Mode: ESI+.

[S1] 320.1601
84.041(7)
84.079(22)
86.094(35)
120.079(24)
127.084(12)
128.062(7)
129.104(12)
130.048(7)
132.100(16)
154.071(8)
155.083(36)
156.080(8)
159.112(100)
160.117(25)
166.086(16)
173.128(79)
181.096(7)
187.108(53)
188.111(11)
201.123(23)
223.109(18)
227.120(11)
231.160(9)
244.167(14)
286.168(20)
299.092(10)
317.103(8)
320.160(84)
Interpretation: Ion formula probably C16H22N3O4+. RT = 1.6 min.
Annotated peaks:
  156.080: C11H10N+
  159.112: C7H15N2O2+
  166.086: C9H12NO2+
  173.128: C8H17N2O2+
  181.096: C9H13N2O2+
  187.108: C8H15N2O3+
  201.123: C9H17N2O3+
  223.109: C11H15N2O3+
  320.160: precursor

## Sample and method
Instrument: maXis
Run type: blank
Method: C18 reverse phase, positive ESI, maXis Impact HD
Study: HMP cultures full set
